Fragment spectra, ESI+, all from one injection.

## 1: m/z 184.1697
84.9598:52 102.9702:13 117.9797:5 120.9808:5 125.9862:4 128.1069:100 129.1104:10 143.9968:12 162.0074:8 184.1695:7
Tentative composition C11H22NO+. Confidence 0.63. Retention 1.1 min.
Peak formulas, by exact mass: 128.1069 C7H14NO+ loss of C4H8 | 184.1695 C11H22NO+ precursor

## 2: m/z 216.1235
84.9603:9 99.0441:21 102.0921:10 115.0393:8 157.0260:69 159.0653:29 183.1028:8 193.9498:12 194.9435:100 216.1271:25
The ion is C10H18NO4+. This scan alone may not settle the call. Some main peaks are unassigned, so the spectrum may be mixed. Retention 1.4 min.

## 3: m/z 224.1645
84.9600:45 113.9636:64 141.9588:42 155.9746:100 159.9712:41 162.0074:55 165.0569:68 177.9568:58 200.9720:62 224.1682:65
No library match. No formula scored well. Retention 1.5 min.

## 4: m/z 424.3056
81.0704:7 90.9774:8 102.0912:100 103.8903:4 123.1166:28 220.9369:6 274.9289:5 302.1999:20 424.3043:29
Likely formula C24H41NO5 ([M+H]+, ion C24H42NO5+). Confidence 0.88. Retention 1.5 min.
Peak formulas, by exact mass: 81.0704 C6H9+ | 102.0912 C5H12NO+ | 424.3043 C24H42NO5+ precursor

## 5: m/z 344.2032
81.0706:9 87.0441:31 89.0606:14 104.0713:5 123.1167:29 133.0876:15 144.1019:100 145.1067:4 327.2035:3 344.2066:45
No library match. No formula scored well. Low-mass fragments fit 144.1019 C7H14NO2+, 87.0441 C4H7O2+. Retention 1.6 min.

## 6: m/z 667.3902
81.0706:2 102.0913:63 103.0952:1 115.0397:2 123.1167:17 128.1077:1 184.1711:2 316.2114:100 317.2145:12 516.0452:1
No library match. No formula scored well. Low-mass fragments fit 102.0913 C5H12NO+. Retention 1.7 min.

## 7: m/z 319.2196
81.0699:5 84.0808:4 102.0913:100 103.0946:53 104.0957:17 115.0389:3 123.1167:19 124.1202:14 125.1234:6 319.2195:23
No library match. No formula scored well. Low-mass fragments fit 102.0913 C5H12NO+, 81.0699 C6H9+. Retention 1.7 min.

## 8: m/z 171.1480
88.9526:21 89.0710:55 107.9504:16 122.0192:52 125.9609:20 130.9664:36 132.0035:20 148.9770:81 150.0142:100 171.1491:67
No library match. No formula scored well. Low-mass fragments fit 89.0710 C3H9N2O+. Retention 1.7 min.

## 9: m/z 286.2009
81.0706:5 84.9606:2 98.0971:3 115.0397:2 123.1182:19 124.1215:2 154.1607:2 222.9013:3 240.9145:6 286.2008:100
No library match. No formula scored well. Low-mass fragments fit 98.0971 C6H12N+. Retention 1.8 min.

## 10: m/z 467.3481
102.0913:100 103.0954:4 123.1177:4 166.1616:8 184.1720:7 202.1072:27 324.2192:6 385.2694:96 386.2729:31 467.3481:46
Tentative composition C26H47N2O5+. This ion alone may not settle the call. Confidence 0.57. Retention 1.8 min.
Peak formulas, by exact mass: 102.0913 C5H12NO+ | 202.1072 C9H16NO4+ | 385.2694 C20H37N2O5+ loss of C6H10 | 467.3481 C26H47N2O5+ precursor

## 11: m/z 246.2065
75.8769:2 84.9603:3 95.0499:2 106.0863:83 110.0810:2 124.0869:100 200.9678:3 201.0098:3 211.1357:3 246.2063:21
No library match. No formula scored well. Low-mass fragments fit 106.0863 C4H12NO2+. Retention 1.9 min.

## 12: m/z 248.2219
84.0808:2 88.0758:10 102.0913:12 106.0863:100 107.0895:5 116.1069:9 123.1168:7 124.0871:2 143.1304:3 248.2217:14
Likely formula C13H29NO3 ([M+H]+, ion C13H30NO3+). Confidence 0.79. Retention 1.9 min.
Peak formulas, by exact mass: 88.0758 C4H10NO+ | 102.0913 C5H12NO+ | 106.0863 C4H12NO2+ | 116.1069 C6H14NO+ | 248.2217 C13H30NO3+ precursor

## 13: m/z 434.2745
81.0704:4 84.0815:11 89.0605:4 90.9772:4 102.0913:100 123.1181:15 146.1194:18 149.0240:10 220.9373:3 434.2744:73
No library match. Ranked ion formulas (unconfirmed): C21H40NO8+ (43% of fragment height). Low-mass fragments fit 102.0913 C5H12NO+. Retention 1.9 min.

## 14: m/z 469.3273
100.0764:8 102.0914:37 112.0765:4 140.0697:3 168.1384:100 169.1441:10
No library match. No formula scored well. Low-mass fragments fit 168.1384 C10H18NO+, 102.0914 C5H12NO+. Retention 1.9 min.

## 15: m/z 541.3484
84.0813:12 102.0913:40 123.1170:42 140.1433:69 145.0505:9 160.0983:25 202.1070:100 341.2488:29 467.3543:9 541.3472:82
Tentative composition C28H49N2O8+. Confidence 0.51. Retention 1.9 min.
Peak formulas, by exact mass: 84.0813 C5H10N+ | 102.0913 C5H12NO+ | 140.1433 C9H18N+ | 202.1070 C9H16NO4+ | 541.3472 C28H49N2O8+ precursor

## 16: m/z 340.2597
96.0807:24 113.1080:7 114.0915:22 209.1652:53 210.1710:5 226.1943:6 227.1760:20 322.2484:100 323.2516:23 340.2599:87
Likely O=C1CCCCCNC(=O)CCCCCNC(=O)CCCCCN1 (C18H33N3O3, [M+H]+). Likely class: Lactams. Confidence 0.73. Retention 2.0 min.
Peak formulas, by exact mass: 96.0807 C6H10N+ | 113.1080 C6H13N2+ | 114.0915 C6H12NO+ | 209.1652 C12H21N2O+ | 227.1760 C12H23N2O2+ | 322.2484 C18H32N3O2+ loss of H2O | 340.2599 C18H34N3O3+ precursor
Possible structures for C18H33N3O3 [M+H]+ (probability): O=C1CCCCCNC(=O)CCCCCNC(=O)CCCCCN1, p=73% | other, p=27%

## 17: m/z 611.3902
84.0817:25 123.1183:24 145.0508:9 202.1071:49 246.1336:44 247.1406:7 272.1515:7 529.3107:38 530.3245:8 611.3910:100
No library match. Ranked ion formulas (unconfirmed): C32H55N2O9+ (70% of fragment height). Low-mass fragments fit 145.0508 C7H5N4+. Retention 2.0 min.

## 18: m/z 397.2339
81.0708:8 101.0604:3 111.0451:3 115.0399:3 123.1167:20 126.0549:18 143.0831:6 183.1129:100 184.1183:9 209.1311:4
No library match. Ranked ion formulas (unconfirmed): C20H33N2O6+ (51% of fragment height). Low-mass fragments fit 126.0549 C6H8NO2+. Retention 2.1 min.

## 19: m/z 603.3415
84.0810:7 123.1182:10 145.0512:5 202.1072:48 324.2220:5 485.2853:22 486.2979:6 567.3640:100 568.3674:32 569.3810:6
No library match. No formula scored well. Mass differences fit HCl to 567.3640. Low-mass fragments fit 84.0810 C5H10N+. Retention 2.1 min.

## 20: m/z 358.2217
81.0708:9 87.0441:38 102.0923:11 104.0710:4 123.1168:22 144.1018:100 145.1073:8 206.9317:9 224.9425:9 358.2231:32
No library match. Ranked ion formulas (unconfirmed): C18H32NO6+ (46% of fragment height). Low-mass fragments fit 144.1018 C7H14NO2+, 87.0441 C4H7O2+. Retention 2.2 min.

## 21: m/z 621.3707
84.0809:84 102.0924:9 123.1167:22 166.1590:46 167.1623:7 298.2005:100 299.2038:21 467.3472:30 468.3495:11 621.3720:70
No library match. No formula scored well. Low-mass fragments fit 166.1590 C11H20N+, 84.0809 C5H10N+. Commonly read as 84.0809 (lysine or pipecolate immonium), though other structures fit. Retention 2.2 min.

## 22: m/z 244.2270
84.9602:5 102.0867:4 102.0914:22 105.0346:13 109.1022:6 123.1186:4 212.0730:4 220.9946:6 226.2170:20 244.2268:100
The ion is C14H30NO2+. Retention 2.3 min.

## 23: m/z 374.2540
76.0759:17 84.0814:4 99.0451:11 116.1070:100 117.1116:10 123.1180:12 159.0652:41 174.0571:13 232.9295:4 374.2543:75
Tentative composition C19H36NO6+. Confidence 0.51. Retention 2.3 min.
Peak formulas, by exact mass: 76.0759 C3H10NO+ | 84.0814 C5H10N+ | 116.1070 C6H14NO+ | 159.0652 C7H11O4+ | 374.2543 C19H36NO6+ precursor

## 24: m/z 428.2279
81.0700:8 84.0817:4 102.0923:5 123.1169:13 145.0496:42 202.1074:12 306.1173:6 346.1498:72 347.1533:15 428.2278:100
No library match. Ranked ion formulas (unconfirmed): C21H34NO8+ (59% of fragment height). Under C21H34NO8+: assigned ions: 346.1498 C15H24NO8+, 306.1173 C12H20NO8+, 202.1074 C9H16NO4+, 145.0496 C6H9O4+, 81.0700 C6H9+. Retention 2.4 min.

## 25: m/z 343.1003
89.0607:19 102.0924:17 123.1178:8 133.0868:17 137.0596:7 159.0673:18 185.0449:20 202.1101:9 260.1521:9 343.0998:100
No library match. No formula scored well. Retention 2.5 min.

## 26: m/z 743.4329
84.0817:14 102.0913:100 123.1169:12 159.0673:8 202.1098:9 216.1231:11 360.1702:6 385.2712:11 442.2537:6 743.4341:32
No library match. No formula scored well. Low-mass fragments fit 102.0913 C5H12NO+. Retention 2.6 min.

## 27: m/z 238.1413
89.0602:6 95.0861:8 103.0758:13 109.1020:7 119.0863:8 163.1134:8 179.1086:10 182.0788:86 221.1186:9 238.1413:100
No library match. No formula scored well. Mass differences fit C4H8 to 182.0788. Low-mass fragments fit 103.0758 C5H11O2+, 95.0861 C7H11+, 89.0602 C4H9O2+. Retention 2.7 min.

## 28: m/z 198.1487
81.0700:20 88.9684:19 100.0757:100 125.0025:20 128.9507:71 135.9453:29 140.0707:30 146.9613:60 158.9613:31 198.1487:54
Likely formula C11H19NO2 ([M+H]+, ion C11H20NO2+). Some main peaks are unassigned, so the spectrum may be mixed. Retention 2.9 min.

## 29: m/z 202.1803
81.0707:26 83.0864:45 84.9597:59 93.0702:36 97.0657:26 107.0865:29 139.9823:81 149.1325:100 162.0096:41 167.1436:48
Tentative composition C11H24NO2+. This spectrum alone may not be enough to confirm it. Confidence 0.75. Retention 3.1 min.
Peak formulas, by exact mass: 81.0707 C6H9+ | 83.0864 C6H11+ | 93.0702 C7H9+ | 97.0657 C6H9O+ | 149.1325 C11H17+ loss of 2 H2O + NH3 | 167.1436 C11H19O+ loss of H2O + NH3

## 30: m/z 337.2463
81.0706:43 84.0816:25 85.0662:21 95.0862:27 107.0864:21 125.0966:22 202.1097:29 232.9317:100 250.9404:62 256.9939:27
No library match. No formula scored well. Low-mass fragments fit 125.0966 C8H13O+, 95.0862 C7H11+, 81.0706 C6H9+. Retention 3.3 min.

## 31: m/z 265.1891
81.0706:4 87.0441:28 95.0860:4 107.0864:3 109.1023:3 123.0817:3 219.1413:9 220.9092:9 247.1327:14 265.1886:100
Likely formula C13H26N2O2 ([M+Na]+, ion C13H26N2NaO2+). This ion alone may not settle the call. Confidence 0.83. Retention 3.3 min.
Peak formulas, by exact mass: 81.0706 C6H9+ | 87.0441 C4H7O2+ | 95.0860 C7H11+ | 107.0864 C8H11+ | 265.1886 C13H26N2NaO2+ precursor

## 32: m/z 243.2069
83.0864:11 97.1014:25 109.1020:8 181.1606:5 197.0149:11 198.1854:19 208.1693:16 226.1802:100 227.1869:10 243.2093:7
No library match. Ranked ion formulas (unconfirmed): C13H27N2O2+ (44% of fragment height). Top candidate: [M+H]+ of C13H26N2O2. Under C13H27N2O2+: peaks explained: 226.1802 C13H24NO2+, 208.1693 C13H22NO+, 198.1854 C12H24NO+, 109.1020 C8H13+, 97.1014 C7H13+, 83.0864 C6H11+. Mass differences fit NH3 to 226.1802, H2O + NH3 to 208.1693, CH3NO to 198.1854. Retention 3.3 min.

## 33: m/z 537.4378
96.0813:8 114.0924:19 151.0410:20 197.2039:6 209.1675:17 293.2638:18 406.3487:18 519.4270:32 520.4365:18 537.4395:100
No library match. No formula scored well. Mass differences fit H2O to 519.4270. Low-mass fragments fit 96.0813 C6H10N+. Retention 3.8 min.

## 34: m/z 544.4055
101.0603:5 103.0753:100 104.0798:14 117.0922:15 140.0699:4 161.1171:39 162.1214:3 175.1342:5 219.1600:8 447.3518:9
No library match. No formula scored well. Low-mass fragments fit 161.1171 C8H17O3+, 103.0753 C5H11O2+. Retention 3.9 min.

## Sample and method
Source: Zea mays with Bacillus subtilis
MS platform: Q-Exactive
Preparation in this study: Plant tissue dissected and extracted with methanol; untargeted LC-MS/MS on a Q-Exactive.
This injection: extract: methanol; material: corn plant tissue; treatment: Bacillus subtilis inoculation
Title: Corn-Bacillus Interaction V
